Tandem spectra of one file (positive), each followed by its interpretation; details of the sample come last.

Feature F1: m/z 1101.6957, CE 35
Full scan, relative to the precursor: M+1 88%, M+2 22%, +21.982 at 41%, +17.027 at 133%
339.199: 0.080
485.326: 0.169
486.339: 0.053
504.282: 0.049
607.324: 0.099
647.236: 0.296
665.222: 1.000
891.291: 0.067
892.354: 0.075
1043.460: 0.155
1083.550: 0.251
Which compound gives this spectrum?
[M+H]+ of C60H92N8O11; a weak lead is Aureobasidin A, CCC(C)C1NC(=O)C2CCCN2C(=O)C(Cc2ccccc2)N(C)C(=O)C(Cc2ccccc2)NC(=O)C(C(C)C)N(C)C(=O)C(C(C)CC)OC(=O)C(C(C)(C)O)N(C)C(=O)C(CC(C)C)NC(=O)C(C(C)C)N(C)C1=O or something close to it. Likely class: Peptidomimetics. This scan alone may not settle the call. Estimated probability 0.52. Elutes at 13.5 min.
Possible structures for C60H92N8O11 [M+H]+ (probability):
Aureobasidin A, CCC(C)C1NC(=O)C2CCCN2C(=O)C(Cc2ccccc2)N(C)C(=O)C(Cc2ccccc2)NC(=O)C(C(C)C)N(C)C(=O)C(C(C)CC)OC(=O)C(C(C)(C)O)N(C)C(=O)C(CC(C)C)NC(=O)C(C(C)C)N(C)C1=O, p=0.52
CCC(C)C1OC(=O)C(C(C)(C)O)N(C)C(=O)C(CC(C)C)NC(=O)C(C(C)C)N(C)C(=O)C(CC(C)C)NC(=O)C2CCCN2C(=O)C(Cc2ccccc2)N(C)C(=O)C(Cc2ccccc2)NC(=O)C(C(C)C)N(C)C1=O, p=0.09
CCC(C)C1NC(=O)C2CCCN2C(=O)C(Cc2ccccc2)N(C)C(=O)C(Cc2ccccc2)NC(=O)C(C(C)C)N(C)C(=O)C(C(C)CC)OC(=O)C(C(O)CC)N(C)C(=O)C(CC(C)C)NC(=O)C(C(C)C)N(C)C1=O, p=0.05
CCC(C)C1N=C(O)C2CCCN2C(=O)C(C(O)c2ccccc2)N(C)C(=O)C(Cc2ccccc2)N=C(O)C(C(C)C)N(C)C(=O)C(C(C)CC)OC(=O)C(C(C)C)N(C)C(=O)C(CC(C)C)N=C(O)C(C(C)C)N(C)C1=O, p=0.03
CCC(C)C1NC(=O)C2CCCN2C(=O)C(Cc2ccccc2)N(C)C(=O)C(Cc2ccccc2)NC(=O)C(C(C)C)N(C)C(=O)C(C(C)CC)OC(=O)C(C(C)CO)N(C)C(=O)C(CC(C)C)NC(=O)C(C(C)C)N(C)C1=O, p=0.03
not listed, p=0.28

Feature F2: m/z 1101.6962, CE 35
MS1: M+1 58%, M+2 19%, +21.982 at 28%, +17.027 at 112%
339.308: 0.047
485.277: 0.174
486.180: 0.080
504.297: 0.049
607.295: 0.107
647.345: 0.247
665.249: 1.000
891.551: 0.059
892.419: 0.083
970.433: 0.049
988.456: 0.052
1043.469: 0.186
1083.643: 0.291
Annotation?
[M+H]+ of C60H92N8O11; a weak lead is Aureobasidin A, CCC(C)C1NC(=O)C2CCCN2C(=O)C(Cc2ccccc2)N(C)C(=O)C(Cc2ccccc2)NC(=O)C(C(C)C)N(C)C(=O)C(C(C)CC)OC(=O)C(C(C)(C)O)N(C)C(=O)C(CC(C)C)NC(=O)C(C(C)C)N(C)C1=O or something close to it. Estimated probability 0.56. Elutes at 13.3 min.
Possible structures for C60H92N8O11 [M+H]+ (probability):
Aureobasidin A, CCC(C)C1NC(=O)C2CCCN2C(=O)C(Cc2ccccc2)N(C)C(=O)C(Cc2ccccc2)NC(=O)C(C(C)C)N(C)C(=O)C(C(C)CC)OC(=O)C(C(C)(C)O)N(C)C(=O)C(CC(C)C)NC(=O)C(C(C)C)N(C)C1=O, p=0.56
not listed, p=0.44

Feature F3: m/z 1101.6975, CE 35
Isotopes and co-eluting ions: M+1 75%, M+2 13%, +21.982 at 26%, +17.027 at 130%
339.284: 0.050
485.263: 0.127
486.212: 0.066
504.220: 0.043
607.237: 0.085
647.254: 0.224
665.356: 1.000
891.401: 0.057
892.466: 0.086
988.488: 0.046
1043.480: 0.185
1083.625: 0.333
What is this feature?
[M+H]+ of C60H92N8O11; a weak lead is Aureobasidin A, CCC(C)C1NC(=O)C2CCCN2C(=O)C(Cc2ccccc2)N(C)C(=O)C(Cc2ccccc2)NC(=O)C(C(C)C)N(C)C(=O)C(C(C)CC)OC(=O)C(C(C)(C)O)N(C)C(=O)C(CC(C)C)NC(=O)C(C(C)C)N(C)C1=O or something close to it. This scan alone may not settle the call. Estimated probability 0.52. Elutes at 13.0 min.
Possible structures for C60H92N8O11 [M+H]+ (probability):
Aureobasidin A, CCC(C)C1NC(=O)C2CCCN2C(=O)C(Cc2ccccc2)N(C)C(=O)C(Cc2ccccc2)NC(=O)C(C(C)C)N(C)C(=O)C(C(C)CC)OC(=O)C(C(C)(C)O)N(C)C(=O)C(CC(C)C)NC(=O)C(C(C)C)N(C)C1=O, p=0.52
CCC(C)C1OC(=O)C(C(C)(C)O)N(C)C(=O)C(CC(C)C)NC(=O)C(C(C)C)N(C)C(=O)C(CC(C)C)NC(=O)C2CCCN2C(=O)C(Cc2ccccc2)N(C)C(=O)C(Cc2ccccc2)NC(=O)C(C(C)C)N(C)C1=O, p=0.05
not listed, p=0.43

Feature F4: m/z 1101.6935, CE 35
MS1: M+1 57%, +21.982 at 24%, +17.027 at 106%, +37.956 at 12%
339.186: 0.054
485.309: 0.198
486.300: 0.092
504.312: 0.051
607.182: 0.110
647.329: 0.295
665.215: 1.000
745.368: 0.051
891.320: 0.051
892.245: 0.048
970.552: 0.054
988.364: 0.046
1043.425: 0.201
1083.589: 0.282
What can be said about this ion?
[M+H]+ of C60H92N8O11; a weak lead is Aureobasidin A, CCC(C)C1NC(=O)C2CCCN2C(=O)C(Cc2ccccc2)N(C)C(=O)C(Cc2ccccc2)NC(=O)C(C(C)C)N(C)C(=O)C(C(C)CC)OC(=O)C(C(C)(C)O)N(C)C(=O)C(CC(C)C)NC(=O)C(C(C)C)N(C)C1=O or something close to it. This scan alone may not settle the call. Estimated probability 0.52. Elutes at 12.7 min.
Possible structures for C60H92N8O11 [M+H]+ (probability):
Aureobasidin A, CCC(C)C1NC(=O)C2CCCN2C(=O)C(Cc2ccccc2)N(C)C(=O)C(Cc2ccccc2)NC(=O)C(C(C)C)N(C)C(=O)C(C(C)CC)OC(=O)C(C(C)(C)O)N(C)C(=O)C(CC(C)C)NC(=O)C(C(C)C)N(C)C1=O, p=0.52
CCC(C)C1OC(=O)C(C(C)(C)O)N(C)C(=O)C(CC(C)C)NC(=O)C(C(C)C)N(C)C(=O)C(CC(C)C)NC(=O)C2CCCN2C(=O)C(Cc2ccccc2)N(C)C(=O)C(Cc2ccccc2)NC(=O)C(C(C)C)N(C)C1=O, p=0.06
not listed, p=0.42

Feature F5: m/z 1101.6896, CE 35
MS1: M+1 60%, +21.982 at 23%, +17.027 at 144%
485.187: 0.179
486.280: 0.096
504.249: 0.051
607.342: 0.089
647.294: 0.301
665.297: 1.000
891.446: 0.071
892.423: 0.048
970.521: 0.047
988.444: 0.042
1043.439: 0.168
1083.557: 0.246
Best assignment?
[M+H]+ of C60H92N8O11; a weak lead is Aureobasidin A, CCC(C)C1NC(=O)C2CCCN2C(=O)C(Cc2ccccc2)N(C)C(=O)C(Cc2ccccc2)NC(=O)C(C(C)C)N(C)C(=O)C(C(C)CC)OC(=O)C(C(C)(C)O)N(C)C(=O)C(CC(C)C)NC(=O)C(C(C)C)N(C)C1=O or something close to it. This scan alone may not settle the call. Estimated probability 0.52. Elutes at 12.9 min.
Possible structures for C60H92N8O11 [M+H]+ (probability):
Aureobasidin A, CCC(C)C1NC(=O)C2CCCN2C(=O)C(Cc2ccccc2)N(C)C(=O)C(Cc2ccccc2)NC(=O)C(C(C)C)N(C)C(=O)C(C(C)CC)OC(=O)C(C(C)(C)O)N(C)C(=O)C(CC(C)C)NC(=O)C(C(C)C)N(C)C1=O, p=0.52
CCC(C)C1OC(=O)C(C(C)(C)O)N(C)C(=O)C(CC(C)C)NC(=O)C(C(C)C)N(C)C(=O)C(CC(C)C)NC(=O)C2CCCN2C(=O)C(Cc2ccccc2)N(C)C(=O)C(Cc2ccccc2)NC(=O)C(C(C)C)N(C)C1=O, p=0.06
not listed, p=0.42

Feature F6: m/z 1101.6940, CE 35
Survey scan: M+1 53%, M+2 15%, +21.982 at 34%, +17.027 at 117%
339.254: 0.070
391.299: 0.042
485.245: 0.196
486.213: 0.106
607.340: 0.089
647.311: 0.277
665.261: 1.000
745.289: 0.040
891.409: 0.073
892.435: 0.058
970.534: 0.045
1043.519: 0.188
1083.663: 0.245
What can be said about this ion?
[M+H]+ of C60H92N8O11; a weak lead is Aureobasidin A, CCC(C)C1NC(=O)C2CCCN2C(=O)C(Cc2ccccc2)N(C)C(=O)C(Cc2ccccc2)NC(=O)C(C(C)C)N(C)C(=O)C(C(C)CC)OC(=O)C(C(C)(C)O)N(C)C(=O)C(CC(C)C)NC(=O)C(C(C)C)N(C)C1=O or something close to it. This scan alone may not settle the call. Estimated probability 0.52. Elutes at 13.1 min.
Possible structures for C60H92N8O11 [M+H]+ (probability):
Aureobasidin A, CCC(C)C1NC(=O)C2CCCN2C(=O)C(Cc2ccccc2)N(C)C(=O)C(Cc2ccccc2)NC(=O)C(C(C)C)N(C)C(=O)C(C(C)CC)OC(=O)C(C(C)(C)O)N(C)C(=O)C(CC(C)C)NC(=O)C(C(C)C)N(C)C1=O, p=0.52
CCC(C)C1OC(=O)C(C(C)(C)O)N(C)C(=O)C(CC(C)C)NC(=O)C(C(C)C)N(C)C(=O)C(CC(C)C)NC(=O)C2CCCN2C(=O)C(Cc2ccccc2)N(C)C(=O)C(Cc2ccccc2)NC(=O)C(C(C)C)N(C)C1=O, p=0.05
not listed, p=0.43

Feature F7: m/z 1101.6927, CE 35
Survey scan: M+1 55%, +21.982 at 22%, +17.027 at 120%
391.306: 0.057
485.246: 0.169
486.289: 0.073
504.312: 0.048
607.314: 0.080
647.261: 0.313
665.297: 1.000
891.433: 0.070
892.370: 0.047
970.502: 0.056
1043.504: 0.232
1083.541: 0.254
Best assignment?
Best ion formula, uncertain: C60H93N8O11+. Estimated probability 0.70. Elutes at 13.0 min.
Possible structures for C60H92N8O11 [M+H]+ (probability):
Aureobasidin A, CCC(C)C1NC(=O)C2CCCN2C(=O)C(Cc2ccccc2)N(C)C(=O)C(Cc2ccccc2)NC(=O)C(C(C)C)N(C)C(=O)C(C(C)CC)OC(=O)C(C(C)(C)O)N(C)C(=O)C(CC(C)C)NC(=O)C(C(C)C)N(C)C1=O, p=0.29
not listed, p=0.71

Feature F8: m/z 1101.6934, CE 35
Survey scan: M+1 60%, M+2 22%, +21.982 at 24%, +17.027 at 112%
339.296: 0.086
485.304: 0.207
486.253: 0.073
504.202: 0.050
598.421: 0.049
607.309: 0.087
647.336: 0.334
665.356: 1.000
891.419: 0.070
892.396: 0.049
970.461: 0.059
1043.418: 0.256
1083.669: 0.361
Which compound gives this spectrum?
[M+H]+ of C60H92N8O11; a weak lead is Aureobasidin A, CCC(C)C1NC(=O)C2CCCN2C(=O)C(Cc2ccccc2)N(C)C(=O)C(Cc2ccccc2)NC(=O)C(C(C)C)N(C)C(=O)C(C(C)CC)OC(=O)C(C(C)(C)O)N(C)C(=O)C(CC(C)C)NC(=O)C(C(C)C)N(C)C1=O or something close to it. This scan alone may not settle the call. Estimated probability 0.52. Elutes at 13.4 min.
Possible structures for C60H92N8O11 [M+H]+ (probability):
Aureobasidin A, CCC(C)C1NC(=O)C2CCCN2C(=O)C(Cc2ccccc2)N(C)C(=O)C(Cc2ccccc2)NC(=O)C(C(C)C)N(C)C(=O)C(C(C)CC)OC(=O)C(C(C)(C)O)N(C)C(=O)C(CC(C)C)NC(=O)C(C(C)C)N(C)C1=O, p=0.52
CCC(C)C1OC(=O)C(C(C)(C)O)N(C)C(=O)C(CC(C)C)NC(=O)C(C(C)C)N(C)C(=O)C(CC(C)C)NC(=O)C2CCCN2C(=O)C(Cc2ccccc2)N(C)C(=O)C(Cc2ccccc2)NC(=O)C(C(C)C)N(C)C1=O, p=0.07
CCC(C)C1NC(=O)C2CCCN2C(=O)C(Cc2ccccc2)N(C)C(=O)C(Cc2ccccc2)NC(=O)C(C(C)C)N(C)C(=O)C(C(C)CC)OC(=O)C(C(O)CC)N(C)C(=O)C(CC(C)C)NC(=O)C(C(C)C)N(C)C1=O, p=0.05
CCC(C)C1NC(=O)C2CCCN2C(=O)C(Cc2ccccc2)N(C)C(=O)C(Cc2ccccc2)NC(=O)C(C(C)C)N(C)C(=O)C(C(C)CC)OC(=O)C(C(C)CO)N(C)C(=O)C(CC(C)C)NC(=O)C(C(C)C)N(C)C1=O, p=0.03
not listed, p=0.33

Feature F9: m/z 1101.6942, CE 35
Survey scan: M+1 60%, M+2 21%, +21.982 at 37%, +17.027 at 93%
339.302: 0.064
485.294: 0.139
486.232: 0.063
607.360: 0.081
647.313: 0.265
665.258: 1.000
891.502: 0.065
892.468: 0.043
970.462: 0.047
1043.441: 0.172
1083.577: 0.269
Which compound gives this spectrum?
[M+H]+ of C60H92N8O11; a weak lead is Aureobasidin A, CCC(C)C1NC(=O)C2CCCN2C(=O)C(Cc2ccccc2)N(C)C(=O)C(Cc2ccccc2)NC(=O)C(C(C)C)N(C)C(=O)C(C(C)CC)OC(=O)C(C(C)(C)O)N(C)C(=O)C(CC(C)C)NC(=O)C(C(C)C)N(C)C1=O or something close to it. This scan alone may not settle the call. Estimated probability 0.52. Elutes at 12.8 min.
Possible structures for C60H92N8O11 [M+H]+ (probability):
Aureobasidin A, CCC(C)C1NC(=O)C2CCCN2C(=O)C(Cc2ccccc2)N(C)C(=O)C(Cc2ccccc2)NC(=O)C(C(C)C)N(C)C(=O)C(C(C)CC)OC(=O)C(C(C)(C)O)N(C)C(=O)C(CC(C)C)NC(=O)C(C(C)C)N(C)C1=O, p=0.52
CCC(C)C1OC(=O)C(C(C)(C)O)N(C)C(=O)C(CC(C)C)NC(=O)C(C(C)C)N(C)C(=O)C(CC(C)C)NC(=O)C2CCCN2C(=O)C(Cc2ccccc2)N(C)C(=O)C(Cc2ccccc2)NC(=O)C(C(C)C)N(C)C1=O, p=0.06
not listed, p=0.42

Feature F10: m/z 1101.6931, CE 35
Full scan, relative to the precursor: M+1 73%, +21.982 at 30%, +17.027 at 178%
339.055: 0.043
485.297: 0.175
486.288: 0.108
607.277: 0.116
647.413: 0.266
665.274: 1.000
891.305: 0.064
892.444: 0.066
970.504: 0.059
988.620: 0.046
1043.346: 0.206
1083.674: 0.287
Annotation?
[M+H]+ of C60H92N8O11; a weak lead is Aureobasidin A, CCC(C)C1NC(=O)C2CCCN2C(=O)C(Cc2ccccc2)N(C)C(=O)C(Cc2ccccc2)NC(=O)C(C(C)C)N(C)C(=O)C(C(C)CC)OC(=O)C(C(C)(C)O)N(C)C(=O)C(CC(C)C)NC(=O)C(C(C)C)N(C)C1=O or something close to it. This scan alone may not settle the call. Estimated probability 0.52. Elutes at 13.4 min.
Possible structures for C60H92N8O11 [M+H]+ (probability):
Aureobasidin A, CCC(C)C1NC(=O)C2CCCN2C(=O)C(Cc2ccccc2)N(C)C(=O)C(Cc2ccccc2)NC(=O)C(C(C)C)N(C)C(=O)C(C(C)CC)OC(=O)C(C(C)(C)O)N(C)C(=O)C(CC(C)C)NC(=O)C(C(C)C)N(C)C1=O, p=0.52
CCC(C)C1OC(=O)C(C(C)(C)O)N(C)C(=O)C(CC(C)C)NC(=O)C(C(C)C)N(C)C(=O)C(CC(C)C)NC(=O)C2CCCN2C(=O)C(Cc2ccccc2)N(C)C(=O)C(Cc2ccccc2)NC(=O)C(C(C)C)N(C)C1=O, p=0.04
CCC(C)C1NC(=O)C2CCCN2C(=O)C(Cc2ccccc2)N(C)C(=O)C(Cc2ccccc2)NC(=O)C(C(C)C)N(C)C(=O)C(C(C)CC)OC(=O)C(C(O)CC)N(C)C(=O)C(CC(C)C)NC(=O)C(C(C)C)N(C)C1=O, p=0.03
not listed, p=0.41

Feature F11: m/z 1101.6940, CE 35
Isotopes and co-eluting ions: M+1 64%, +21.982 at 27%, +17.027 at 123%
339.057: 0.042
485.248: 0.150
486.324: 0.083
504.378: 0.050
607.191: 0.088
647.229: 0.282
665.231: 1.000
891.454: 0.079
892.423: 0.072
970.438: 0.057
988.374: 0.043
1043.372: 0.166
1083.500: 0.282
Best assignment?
[M+H]+ of C60H92N8O11; a weak lead is Aureobasidin A, CCC(C)C1NC(=O)C2CCCN2C(=O)C(Cc2ccccc2)N(C)C(=O)C(Cc2ccccc2)NC(=O)C(C(C)C)N(C)C(=O)C(C(C)CC)OC(=O)C(C(C)(C)O)N(C)C(=O)C(CC(C)C)NC(=O)C(C(C)C)N(C)C1=O or something close to it. Likely class: Peptidomimetics. This scan alone may not settle the call. Estimated probability 0.52. Elutes at 13.0 min.
Possible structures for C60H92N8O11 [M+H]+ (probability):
Aureobasidin A, CCC(C)C1NC(=O)C2CCCN2C(=O)C(Cc2ccccc2)N(C)C(=O)C(Cc2ccccc2)NC(=O)C(C(C)C)N(C)C(=O)C(C(C)CC)OC(=O)C(C(C)(C)O)N(C)C(=O)C(CC(C)C)NC(=O)C(C(C)C)N(C)C1=O, p=0.52
CCC(C)C1OC(=O)C(C(C)(C)O)N(C)C(=O)C(CC(C)C)NC(=O)C(C(C)C)N(C)C(=O)C(CC(C)C)NC(=O)C2CCCN2C(=O)C(Cc2ccccc2)N(C)C(=O)C(Cc2ccccc2)NC(=O)C(C(C)C)N(C)C1=O, p=0.10
CCC(C)C1N=C(O)C2CCCN2C(=O)C(C(O)c2ccccc2)N(C)C(=O)C(Cc2ccccc2)N=C(O)C(C(C)C)N(C)C(=O)C(C(C)CC)OC(=O)C(C(C)C)N(C)C(=O)C(CC(C)C)N=C(O)C(C(C)C)N(C)C1=O, p=0.04
CCC(C)C1NC(=O)C2CCCN2C(=O)C(Cc2ccccc2)N(C)C(=O)C(Cc2ccccc2)NC(=O)C(C(C)C)N(C)C(=O)C(C(C)CC)OC(=O)C(C(O)CC)N(C)C(=O)C(CC(C)C)NC(=O)C(C(C)C)N(C)C1=O, p=0.03
CCC(C)C1NC(=O)C2CCCN2C(=O)C(Cc2ccccc2)N(C)C(=O)C(Cc2ccccc2)NC(=O)C(C(C)C)N(C)C(=O)C(C(C)CC)OC(=O)C(C(C)(C)O)N(C)C(=O)C(C(C)CC)NC(=O)C(C(C)C)N(C)C1=O, p=0.03
not listed, p=0.28

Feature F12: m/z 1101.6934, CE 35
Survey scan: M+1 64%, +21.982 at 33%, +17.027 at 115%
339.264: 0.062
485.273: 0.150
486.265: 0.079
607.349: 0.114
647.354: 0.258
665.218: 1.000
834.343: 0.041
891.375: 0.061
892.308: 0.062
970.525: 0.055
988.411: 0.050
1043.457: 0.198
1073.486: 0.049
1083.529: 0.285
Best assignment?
[M+H]+ of C60H92N8O11; a weak lead is Aureobasidin A, CCC(C)C1NC(=O)C2CCCN2C(=O)C(Cc2ccccc2)N(C)C(=O)C(Cc2ccccc2)NC(=O)C(C(C)C)N(C)C(=O)C(C(C)CC)OC(=O)C(C(C)(C)O)N(C)C(=O)C(CC(C)C)NC(=O)C(C(C)C)N(C)C1=O or something close to it. Likely class: Peptidomimetics. This scan alone may not settle the call. Estimated probability 0.52. Elutes at 13.4 min.
Possible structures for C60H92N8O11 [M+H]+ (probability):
Aureobasidin A, CCC(C)C1NC(=O)C2CCCN2C(=O)C(Cc2ccccc2)N(C)C(=O)C(Cc2ccccc2)NC(=O)C(C(C)C)N(C)C(=O)C(C(C)CC)OC(=O)C(C(C)(C)O)N(C)C(=O)C(CC(C)C)NC(=O)C(C(C)C)N(C)C1=O, p=0.52
CCC(C)C1OC(=O)C(C(C)(C)O)N(C)C(=O)C(CC(C)C)NC(=O)C(C(C)C)N(C)C(=O)C(CC(C)C)NC(=O)C2CCCN2C(=O)C(Cc2ccccc2)N(C)C(=O)C(Cc2ccccc2)NC(=O)C(C(C)C)N(C)C1=O, p=0.09
CCC(C)C1NC(=O)C2CCCN2C(=O)C(Cc2ccccc2)N(C)C(=O)C(Cc2ccccc2)NC(=O)C(C(C)C)N(C)C(=O)C(C(C)CC)OC(=O)C(C(O)CC)N(C)C(=O)C(CC(C)C)NC(=O)C(C(C)C)N(C)C1=O, p=0.05
CCC(C)C1N=C(O)C2CCCN2C(=O)C(C(O)c2ccccc2)N(C)C(=O)C(Cc2ccccc2)N=C(O)C(C(C)C)N(C)C(=O)C(C(C)CC)OC(=O)C(C(C)C)N(C)C(=O)C(CC(C)C)N=C(O)C(C(C)C)N(C)C1=O, p=0.03
CCC(C)C1NC(=O)C2CCCN2C(=O)C(Cc2ccccc2)N(C)C(=O)C(Cc2ccccc2)NC(=O)C(C(C)C)N(C)C(=O)C(C(C)CC)OC(=O)C(C(C)CO)N(C)C(=O)C(CC(C)C)NC(=O)C(C(C)C)N(C)C1=O, p=0.03
not listed, p=0.28

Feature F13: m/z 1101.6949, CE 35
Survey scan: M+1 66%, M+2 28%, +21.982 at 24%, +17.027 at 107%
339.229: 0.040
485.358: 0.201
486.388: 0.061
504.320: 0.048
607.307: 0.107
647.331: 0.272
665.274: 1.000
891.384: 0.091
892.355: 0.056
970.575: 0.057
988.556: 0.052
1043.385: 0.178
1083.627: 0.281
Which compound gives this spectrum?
[M+H]+ of C60H92N8O11; a weak lead is Aureobasidin A, CCC(C)C1NC(=O)C2CCCN2C(=O)C(Cc2ccccc2)N(C)C(=O)C(Cc2ccccc2)NC(=O)C(C(C)C)N(C)C(=O)C(C(C)CC)OC(=O)C(C(C)(C)O)N(C)C(=O)C(CC(C)C)NC(=O)C(C(C)C)N(C)C1=O or something close to it. Estimated probability 0.56. Elutes at 13.1 min.
Possible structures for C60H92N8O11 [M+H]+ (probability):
Aureobasidin A, CCC(C)C1NC(=O)C2CCCN2C(=O)C(Cc2ccccc2)N(C)C(=O)C(Cc2ccccc2)NC(=O)C(C(C)C)N(C)C(=O)C(C(C)CC)OC(=O)C(C(C)(C)O)N(C)C(=O)C(CC(C)C)NC(=O)C(C(C)C)N(C)C1=O, p=0.56
not listed, p=0.44

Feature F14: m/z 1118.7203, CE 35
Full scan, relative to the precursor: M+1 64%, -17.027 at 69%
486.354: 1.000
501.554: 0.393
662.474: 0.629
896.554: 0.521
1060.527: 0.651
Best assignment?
Best ion formula, uncertain: C60H96N9O11+. Another ion of the same compound would help confirm this. Estimated probability 0.81. Elutes at 12.9 min.

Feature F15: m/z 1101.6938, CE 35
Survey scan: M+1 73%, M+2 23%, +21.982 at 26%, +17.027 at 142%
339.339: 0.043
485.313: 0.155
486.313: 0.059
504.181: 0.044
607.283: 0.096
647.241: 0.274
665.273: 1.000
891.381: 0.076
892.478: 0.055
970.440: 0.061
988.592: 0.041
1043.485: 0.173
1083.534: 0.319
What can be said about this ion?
[M+H]+ of C60H92N8O11; a weak lead is Aureobasidin A, CCC(C)C1NC(=O)C2CCCN2C(=O)C(Cc2ccccc2)N(C)C(=O)C(Cc2ccccc2)NC(=O)C(C(C)C)N(C)C(=O)C(C(C)CC)OC(=O)C(C(C)(C)O)N(C)C(=O)C(CC(C)C)NC(=O)C(C(C)C)N(C)C1=O or something close to it. Estimated probability 0.56. Elutes at 12.9 min.
Possible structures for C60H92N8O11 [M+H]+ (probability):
Aureobasidin A, CCC(C)C1NC(=O)C2CCCN2C(=O)C(Cc2ccccc2)N(C)C(=O)C(Cc2ccccc2)NC(=O)C(C(C)C)N(C)C(=O)C(C(C)CC)OC(=O)C(C(C)(C)O)N(C)C(=O)C(CC(C)C)NC(=O)C(C(C)C)N(C)C1=O, p=0.56
not listed, p=0.44

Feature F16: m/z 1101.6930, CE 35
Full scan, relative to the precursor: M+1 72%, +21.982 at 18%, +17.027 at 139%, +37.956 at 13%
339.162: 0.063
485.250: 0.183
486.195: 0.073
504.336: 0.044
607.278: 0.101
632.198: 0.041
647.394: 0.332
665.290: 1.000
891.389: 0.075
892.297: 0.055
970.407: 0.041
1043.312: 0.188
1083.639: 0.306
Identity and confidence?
[M+H]+ of C60H92N8O11; a weak lead is Aureobasidin A, CCC(C)C1NC(=O)C2CCCN2C(=O)C(Cc2ccccc2)N(C)C(=O)C(Cc2ccccc2)NC(=O)C(C(C)C)N(C)C(=O)C(C(C)CC)OC(=O)C(C(C)(C)O)N(C)C(=O)C(CC(C)C)NC(=O)C(C(C)C)N(C)C1=O or something close to it. Likely class: Peptidomimetics. This scan alone may not settle the call. Estimated probability 0.52. Elutes at 13.3 min.
Possible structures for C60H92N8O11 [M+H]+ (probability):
Aureobasidin A, CCC(C)C1NC(=O)C2CCCN2C(=O)C(Cc2ccccc2)N(C)C(=O)C(Cc2ccccc2)NC(=O)C(C(C)C)N(C)C(=O)C(C(C)CC)OC(=O)C(C(C)(C)O)N(C)C(=O)C(CC(C)C)NC(=O)C(C(C)C)N(C)C1=O, p=0.52
CCC(C)C1OC(=O)C(C(C)(C)O)N(C)C(=O)C(CC(C)C)NC(=O)C(C(C)C)N(C)C(=O)C(CC(C)C)NC(=O)C2CCCN2C(=O)C(Cc2ccccc2)N(C)C(=O)C(Cc2ccccc2)NC(=O)C(C(C)C)N(C)C1=O, p=0.10
CCC(C)C1N=C(O)C2CCCN2C(=O)C(C(O)c2ccccc2)N(C)C(=O)C(Cc2ccccc2)N=C(O)C(C(C)C)N(C)C(=O)C(C(C)CC)OC(=O)C(C(C)C)N(C)C(=O)C(CC(C)C)N=C(O)C(C(C)C)N(C)C1=O, p=0.04
CCC(C)C1NC(=O)C2CCCN2C(=O)C(Cc2ccccc2)N(C)C(=O)C(Cc2ccccc2)NC(=O)C(C(C)C)N(C)C(=O)C(C(C)CC)OC(=O)C(C(O)CC)N(C)C(=O)C(CC(C)C)NC(=O)C(C(C)C)N(C)C1=O, p=0.03
CCC(C)C1NC(=O)C2CCCN2C(=O)C(Cc2ccccc2)N(C)C(=O)C(Cc2ccccc2)NC(=O)C(C(C)C)N(C)C(=O)C(C(C)CC)OC(=O)C(C(C)(C)O)N(C)C(=O)C(C(C)CC)NC(=O)C(C(C)C)N(C)C1=O, p=0.03
not listed, p=0.28

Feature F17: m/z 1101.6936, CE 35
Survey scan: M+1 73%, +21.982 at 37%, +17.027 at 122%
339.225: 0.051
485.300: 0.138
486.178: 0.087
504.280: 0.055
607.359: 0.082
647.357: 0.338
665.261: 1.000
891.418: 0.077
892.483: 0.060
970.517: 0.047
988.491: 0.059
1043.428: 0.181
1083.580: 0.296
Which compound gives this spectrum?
[M+H]+ of C60H92N8O11; a weak lead is Aureobasidin A, CCC(C)C1NC(=O)C2CCCN2C(=O)C(Cc2ccccc2)N(C)C(=O)C(Cc2ccccc2)NC(=O)C(C(C)C)N(C)C(=O)C(C(C)CC)OC(=O)C(C(C)(C)O)N(C)C(=O)C(CC(C)C)NC(=O)C(C(C)C)N(C)C1=O or something close to it. This scan alone may not settle the call. Estimated probability 0.52. Elutes at 13.0 min.
Possible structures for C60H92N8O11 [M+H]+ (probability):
Aureobasidin A, CCC(C)C1NC(=O)C2CCCN2C(=O)C(Cc2ccccc2)N(C)C(=O)C(Cc2ccccc2)NC(=O)C(C(C)C)N(C)C(=O)C(C(C)CC)OC(=O)C(C(C)(C)O)N(C)C(=O)C(CC(C)C)NC(=O)C(C(C)C)N(C)C1=O, p=0.52
CCC(C)C1OC(=O)C(C(C)(C)O)N(C)C(=O)C(CC(C)C)NC(=O)C(C(C)C)N(C)C(=O)C(CC(C)C)NC(=O)C2CCCN2C(=O)C(Cc2ccccc2)N(C)C(=O)C(Cc2ccccc2)NC(=O)C(C(C)C)N(C)C1=O, p=0.05
not listed, p=0.43

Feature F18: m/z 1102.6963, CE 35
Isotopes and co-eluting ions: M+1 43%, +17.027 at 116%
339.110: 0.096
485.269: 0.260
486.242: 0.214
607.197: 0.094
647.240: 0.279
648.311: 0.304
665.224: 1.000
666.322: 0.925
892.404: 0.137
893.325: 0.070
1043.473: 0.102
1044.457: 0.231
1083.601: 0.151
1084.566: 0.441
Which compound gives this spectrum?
[M+H]+ of C60H92N8O11; a weak lead is Aureobasidin A, CCC(C)C1NC(=O)C2CCCN2C(=O)C(Cc2ccccc2)N(C)C(=O)C(Cc2ccccc2)NC(=O)C(C(C)C)N(C)C(=O)C(C(C)CC)OC(=O)C(C(C)(C)O)N(C)C(=O)C(CC(C)C)NC(=O)C(C(C)C)N(C)C1=O or something close to it. The selected precursor is its M+1 isotope peak. Estimated probability 0.52. Elutes at 12.6 min.

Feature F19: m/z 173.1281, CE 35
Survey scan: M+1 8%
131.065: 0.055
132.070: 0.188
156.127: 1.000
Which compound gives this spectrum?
Best ion formula, uncertain: C8H17N2O2+. Another ion of the same compound would help confirm this. Estimated probability 0.53. Elutes at 12.6 min.

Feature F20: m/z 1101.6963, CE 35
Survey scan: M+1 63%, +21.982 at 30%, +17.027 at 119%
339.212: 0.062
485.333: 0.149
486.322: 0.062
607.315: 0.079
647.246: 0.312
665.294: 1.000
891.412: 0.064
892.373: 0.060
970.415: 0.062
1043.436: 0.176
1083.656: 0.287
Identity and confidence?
[M+H]+ of C60H92N8O11; a weak lead is Aureobasidin A, CCC(C)C1NC(=O)C2CCCN2C(=O)C(Cc2ccccc2)N(C)C(=O)C(Cc2ccccc2)NC(=O)C(C(C)C)N(C)C(=O)C(C(C)CC)OC(=O)C(C(C)(C)O)N(C)C(=O)C(CC(C)C)NC(=O)C(C(C)C)N(C)C1=O or something close to it. Likely class: Peptidomimetics. This scan alone may not settle the call. Estimated probability 0.52. Elutes at 13.2 min.
Possible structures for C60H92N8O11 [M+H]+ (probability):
Aureobasidin A, CCC(C)C1NC(=O)C2CCCN2C(=O)C(Cc2ccccc2)N(C)C(=O)C(Cc2ccccc2)NC(=O)C(C(C)C)N(C)C(=O)C(C(C)CC)OC(=O)C(C(C)(C)O)N(C)C(=O)C(CC(C)C)NC(=O)C(C(C)C)N(C)C1=O, p=0.52
CCC(C)C1OC(=O)C(C(C)(C)O)N(C)C(=O)C(CC(C)C)NC(=O)C(C(C)C)N(C)C(=O)C(CC(C)C)NC(=O)C2CCCN2C(=O)C(Cc2ccccc2)N(C)C(=O)C(Cc2ccccc2)NC(=O)C(C(C)C)N(C)C1=O, p=0.10
CCC(C)C1N=C(O)C2CCCN2C(=O)C(C(O)c2ccccc2)N(C)C(=O)C(Cc2ccccc2)N=C(O)C(C(C)C)N(C)C(=O)C(C(C)CC)OC(=O)C(C(C)C)N(C)C(=O)C(CC(C)C)N=C(O)C(C(C)C)N(C)C1=O, p=0.04
CCC(C)C1NC(=O)C2CCCN2C(=O)C(Cc2ccccc2)N(C)C(=O)C(Cc2ccccc2)NC(=O)C(C(C)C)N(C)C(=O)C(C(C)CC)OC(=O)C(C(O)CC)N(C)C(=O)C(CC(C)C)NC(=O)C(C(C)C)N(C)C1=O, p=0.03
CCC(C)C1NC(=O)C2CCCN2C(=O)C(Cc2ccccc2)N(C)C(=O)C(Cc2ccccc2)NC(=O)C(C(C)C)N(C)C(=O)C(C(C)CC)OC(=O)C(C(C)(C)O)N(C)C(=O)C(C(C)CC)NC(=O)C(C(C)C)N(C)C1=O, p=0.03
not listed, p=0.28

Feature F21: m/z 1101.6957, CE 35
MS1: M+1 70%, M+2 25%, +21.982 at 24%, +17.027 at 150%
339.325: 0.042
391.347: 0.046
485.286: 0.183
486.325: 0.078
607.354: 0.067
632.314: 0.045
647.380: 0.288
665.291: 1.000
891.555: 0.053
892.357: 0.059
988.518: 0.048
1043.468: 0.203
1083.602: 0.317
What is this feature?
[M+H]+ of C60H92N8O11; a weak lead is Aureobasidin A, CCC(C)C1NC(=O)C2CCCN2C(=O)C(Cc2ccccc2)N(C)C(=O)C(Cc2ccccc2)NC(=O)C(C(C)C)N(C)C(=O)C(C(C)CC)OC(=O)C(C(C)(C)O)N(C)C(=O)C(CC(C)C)NC(=O)C(C(C)C)N(C)C1=O or something close to it. This scan alone may not settle the call. Estimated probability 0.52. Elutes at 13.5 min.
Possible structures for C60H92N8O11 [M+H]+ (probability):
Aureobasidin A, CCC(C)C1NC(=O)C2CCCN2C(=O)C(Cc2ccccc2)N(C)C(=O)C(Cc2ccccc2)NC(=O)C(C(C)C)N(C)C(=O)C(C(C)CC)OC(=O)C(C(C)(C)O)N(C)C(=O)C(CC(C)C)NC(=O)C(C(C)C)N(C)C1=O, p=0.52
CCC(C)C1OC(=O)C(C(C)(C)O)N(C)C(=O)C(CC(C)C)NC(=O)C(C(C)C)N(C)C(=O)C(CC(C)C)NC(=O)C2CCCN2C(=O)C(Cc2ccccc2)N(C)C(=O)C(Cc2ccccc2)NC(=O)C(C(C)C)N(C)C1=O, p=0.04
CCC(C)C1NC(=O)C2CCCN2C(=O)C(Cc2ccccc2)N(C)C(=O)C(Cc2ccccc2)NC(=O)C(C(C)C)N(C)C(=O)C(C(C)CC)OC(=O)C(C(O)CC)N(C)C(=O)C(CC(C)C)NC(=O)C(C(C)C)N(C)C1=O, p=0.03
not listed, p=0.41

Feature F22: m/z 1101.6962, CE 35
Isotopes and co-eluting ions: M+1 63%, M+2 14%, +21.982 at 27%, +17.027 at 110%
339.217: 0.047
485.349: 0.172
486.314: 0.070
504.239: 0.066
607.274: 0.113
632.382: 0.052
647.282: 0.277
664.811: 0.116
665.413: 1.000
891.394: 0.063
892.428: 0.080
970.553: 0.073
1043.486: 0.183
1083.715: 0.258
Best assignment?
[M+H]+ of C60H92N8O11; a weak lead is Aureobasidin A, CCC(C)C1NC(=O)C2CCCN2C(=O)C(Cc2ccccc2)N(C)C(=O)C(Cc2ccccc2)NC(=O)C(C(C)C)N(C)C(=O)C(C(C)CC)OC(=O)C(C(C)(C)O)N(C)C(=O)C(CC(C)C)NC(=O)C(C(C)C)N(C)C1=O or something close to it. Likely class: Peptidomimetics. This scan alone may not settle the call. Estimated probability 0.52. Elutes at 13.2 min.
Possible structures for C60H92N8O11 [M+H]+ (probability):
Aureobasidin A, CCC(C)C1NC(=O)C2CCCN2C(=O)C(Cc2ccccc2)N(C)C(=O)C(Cc2ccccc2)NC(=O)C(C(C)C)N(C)C(=O)C(C(C)CC)OC(=O)C(C(C)(C)O)N(C)C(=O)C(CC(C)C)NC(=O)C(C(C)C)N(C)C1=O, p=0.52
CCC(C)C1OC(=O)C(C(C)(C)O)N(C)C(=O)C(CC(C)C)NC(=O)C(C(C)C)N(C)C(=O)C(CC(C)C)NC(=O)C2CCCN2C(=O)C(Cc2ccccc2)N(C)C(=O)C(Cc2ccccc2)NC(=O)C(C(C)C)N(C)C1=O, p=0.10
CCC(C)C1N=C(O)C2CCCN2C(=O)C(C(O)c2ccccc2)N(C)C(=O)C(Cc2ccccc2)N=C(O)C(C(C)C)N(C)C(=O)C(C(C)CC)OC(=O)C(C(C)C)N(C)C(=O)C(CC(C)C)N=C(O)C(C(C)C)N(C)C1=O, p=0.04
CCC(C)C1NC(=O)C2CCCN2C(=O)C(Cc2ccccc2)N(C)C(=O)C(Cc2ccccc2)NC(=O)C(C(C)C)N(C)C(=O)C(C(C)CC)OC(=O)C(C(O)CC)N(C)C(=O)C(CC(C)C)NC(=O)C(C(C)C)N(C)C1=O, p=0.03
CCC(C)C1NC(=O)C2CCCN2C(=O)C(Cc2ccccc2)N(C)C(=O)C(Cc2ccccc2)NC(=O)C(C(C)C)N(C)C(=O)C(C(C)CC)OC(=O)C(C(C)(C)O)N(C)C(=O)C(C(C)CC)NC(=O)C(C(C)C)N(C)C1=O, p=0.03
not listed, p=0.28

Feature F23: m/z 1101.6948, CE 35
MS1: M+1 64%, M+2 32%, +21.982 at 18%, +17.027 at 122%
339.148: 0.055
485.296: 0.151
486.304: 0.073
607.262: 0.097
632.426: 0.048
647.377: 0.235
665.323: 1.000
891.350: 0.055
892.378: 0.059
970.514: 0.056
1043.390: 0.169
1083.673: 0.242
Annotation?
[M+H]+ of C60H92N8O11; a weak lead is Aureobasidin A, CCC(C)C1NC(=O)C2CCCN2C(=O)C(Cc2ccccc2)N(C)C(=O)C(Cc2ccccc2)NC(=O)C(C(C)C)N(C)C(=O)C(C(C)CC)OC(=O)C(C(C)(C)O)N(C)C(=O)C(CC(C)C)NC(=O)C(C(C)C)N(C)C1=O or something close to it. This scan alone may not settle the call. Estimated probability 0.52. Elutes at 13.5 min.
Possible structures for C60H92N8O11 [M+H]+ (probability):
Aureobasidin A, CCC(C)C1NC(=O)C2CCCN2C(=O)C(Cc2ccccc2)N(C)C(=O)C(Cc2ccccc2)NC(=O)C(C(C)C)N(C)C(=O)C(C(C)CC)OC(=O)C(C(C)(C)O)N(C)C(=O)C(CC(C)C)NC(=O)C(C(C)C)N(C)C1=O, p=0.52
CCC(C)C1OC(=O)C(C(C)(C)O)N(C)C(=O)C(CC(C)C)NC(=O)C(C(C)C)N(C)C(=O)C(CC(C)C)NC(=O)C2CCCN2C(=O)C(Cc2ccccc2)N(C)C(=O)C(Cc2ccccc2)NC(=O)C(C(C)C)N(C)C1=O, p=0.04
CCC(C)C1NC(=O)C2CCCN2C(=O)C(Cc2ccccc2)N(C)C(=O)C(Cc2ccccc2)NC(=O)C(C(C)C)N(C)C(=O)C(C(C)CC)OC(=O)C(C(O)CC)N(C)C(=O)C(CC(C)C)NC(=O)C(C(C)C)N(C)C1=O, p=0.03
not listed, p=0.41

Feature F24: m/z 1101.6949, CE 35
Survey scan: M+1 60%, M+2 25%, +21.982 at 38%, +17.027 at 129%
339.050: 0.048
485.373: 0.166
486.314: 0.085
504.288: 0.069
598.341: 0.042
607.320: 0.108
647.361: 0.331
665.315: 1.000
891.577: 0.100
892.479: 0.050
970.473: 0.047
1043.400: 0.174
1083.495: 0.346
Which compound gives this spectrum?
[M+H]+ of C60H92N8O11; a weak lead is Aureobasidin A, CCC(C)C1NC(=O)C2CCCN2C(=O)C(Cc2ccccc2)N(C)C(=O)C(Cc2ccccc2)NC(=O)C(C(C)C)N(C)C(=O)C(C(C)CC)OC(=O)C(C(C)(C)O)N(C)C(=O)C(CC(C)C)NC(=O)C(C(C)C)N(C)C1=O or something close to it. This scan alone may not settle the call. Estimated probability 0.52. Elutes at 12.8 min.
Possible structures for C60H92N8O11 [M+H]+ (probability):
Aureobasidin A, CCC(C)C1NC(=O)C2CCCN2C(=O)C(Cc2ccccc2)N(C)C(=O)C(Cc2ccccc2)NC(=O)C(C(C)C)N(C)C(=O)C(C(C)CC)OC(=O)C(C(C)(C)O)N(C)C(=O)C(CC(C)C)NC(=O)C(C(C)C)N(C)C1=O, p=0.52
CCC(C)C1OC(=O)C(C(C)(C)O)N(C)C(=O)C(CC(C)C)NC(=O)C(C(C)C)N(C)C(=O)C(CC(C)C)NC(=O)C2CCCN2C(=O)C(Cc2ccccc2)N(C)C(=O)C(Cc2ccccc2)NC(=O)C(C(C)C)N(C)C1=O, p=0.06
not listed, p=0.42

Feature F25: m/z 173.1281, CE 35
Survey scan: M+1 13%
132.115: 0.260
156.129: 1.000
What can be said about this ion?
Best ion formula, uncertain: C8H17N2O2+. Another ion of the same compound would help confirm this. Some main peaks are unassigned, so the spectrum may be mixed. Elutes at 12.6 min.

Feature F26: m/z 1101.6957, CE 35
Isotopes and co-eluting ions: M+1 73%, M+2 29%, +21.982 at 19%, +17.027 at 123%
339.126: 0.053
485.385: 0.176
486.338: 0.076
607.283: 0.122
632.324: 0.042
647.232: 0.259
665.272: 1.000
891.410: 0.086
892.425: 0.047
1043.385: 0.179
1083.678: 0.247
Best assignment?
Precursor loses H2O to 1083.678. [M+H]+ of C60H92N8O11; a weak lead is Aureobasidin A, CCC(C)C1NC(=O)C2CCCN2C(=O)C(Cc2ccccc2)N(C)C(=O)C(Cc2ccccc2)NC(=O)C(C(C)C)N(C)C(=O)C(C(C)CC)OC(=O)C(C(C)(C)O)N(C)C(=O)C(CC(C)C)NC(=O)C(C(C)C)N(C)C1=O or something close to it. This scan alone may not settle the call. Estimated probability 0.52. Elutes at 13.2 min.
Possible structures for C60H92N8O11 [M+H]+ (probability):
Aureobasidin A, CCC(C)C1NC(=O)C2CCCN2C(=O)C(Cc2ccccc2)N(C)C(=O)C(Cc2ccccc2)NC(=O)C(C(C)C)N(C)C(=O)C(C(C)CC)OC(=O)C(C(C)(C)O)N(C)C(=O)C(CC(C)C)NC(=O)C(C(C)C)N(C)C1=O, p=0.52
CCC(C)C1OC(=O)C(C(C)(C)O)N(C)C(=O)C(CC(C)C)NC(=O)C(C(C)C)N(C)C(=O)C(CC(C)C)NC(=O)C2CCCN2C(=O)C(Cc2ccccc2)N(C)C(=O)C(Cc2ccccc2)NC(=O)C(C(C)C)N(C)C1=O, p=0.10
CCC(C)C1N=C(O)C2CCCN2C(=O)C(C(O)c2ccccc2)N(C)C(=O)C(Cc2ccccc2)N=C(O)C(C(C)C)N(C)C(=O)C(C(C)CC)OC(=O)C(C(C)C)N(C)C(=O)C(CC(C)C)N=C(O)C(C(C)C)N(C)C1=O, p=0.04
CCC(C)C1NC(=O)C2CCCN2C(=O)C(Cc2ccccc2)N(C)C(=O)C(Cc2ccccc2)NC(=O)C(C(C)C)N(C)C(=O)C(C(C)CC)OC(=O)C(C(O)CC)N(C)C(=O)C(CC(C)C)NC(=O)C(C(C)C)N(C)C1=O, p=0.03
CCC(C)C1NC(=O)C2CCCN2C(=O)C(Cc2ccccc2)N(C)C(=O)C(Cc2ccccc2)NC(=O)C(C(C)C)N(C)C(=O)C(C(C)CC)OC(=O)C(C(C)(C)O)N(C)C(=O)C(C(C)CC)NC(=O)C(C(C)C)N(C)C1=O, p=0.03
not listed, p=0.28

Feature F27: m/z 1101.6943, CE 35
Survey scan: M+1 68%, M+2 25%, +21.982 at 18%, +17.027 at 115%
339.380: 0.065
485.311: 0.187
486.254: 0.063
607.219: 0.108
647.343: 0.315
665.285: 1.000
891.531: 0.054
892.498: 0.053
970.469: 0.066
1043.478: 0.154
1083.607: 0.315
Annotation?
[M+H]+ of C60H92N8O11; a weak lead is Aureobasidin A, CCC(C)C1NC(=O)C2CCCN2C(=O)C(Cc2ccccc2)N(C)C(=O)C(Cc2ccccc2)NC(=O)C(C(C)C)N(C)C(=O)C(C(C)CC)OC(=O)C(C(C)(C)O)N(C)C(=O)C(CC(C)C)NC(=O)C(C(C)C)N(C)C1=O or something close to it. Estimated probability 0.56. Elutes at 12.7 min.
Possible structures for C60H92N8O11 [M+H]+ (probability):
Aureobasidin A, CCC(C)C1NC(=O)C2CCCN2C(=O)C(Cc2ccccc2)N(C)C(=O)C(Cc2ccccc2)NC(=O)C(C(C)C)N(C)C(=O)C(C(C)CC)OC(=O)C(C(C)(C)O)N(C)C(=O)C(CC(C)C)NC(=O)C(C(C)C)N(C)C1=O, p=0.56
not listed, p=0.44

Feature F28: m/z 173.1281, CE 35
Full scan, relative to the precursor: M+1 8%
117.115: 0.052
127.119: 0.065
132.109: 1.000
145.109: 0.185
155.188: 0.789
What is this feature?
Best ion formula, uncertain: C8H17N2O2+. Another ion of the same compound would help confirm this. Some main peaks are unassigned, so the spectrum may be mixed. Elutes at 12.6 min.

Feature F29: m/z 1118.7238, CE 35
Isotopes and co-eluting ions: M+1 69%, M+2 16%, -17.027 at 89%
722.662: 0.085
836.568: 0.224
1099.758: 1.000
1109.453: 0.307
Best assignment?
Best ion formula, uncertain: C60H96N9O11+. Another ion of the same compound would help confirm this. Some main peaks are unassigned, so the spectrum may be mixed. Elutes at 13.4 min.

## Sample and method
Organism listed for the study: Brassica oleracea var. capitata
MS platform: LTQ-FT (Thermo Fisher Scientific)
Sample: tissue: leaf; organism: Brassica oleracea var. capitata; cultivar: T-767
Project: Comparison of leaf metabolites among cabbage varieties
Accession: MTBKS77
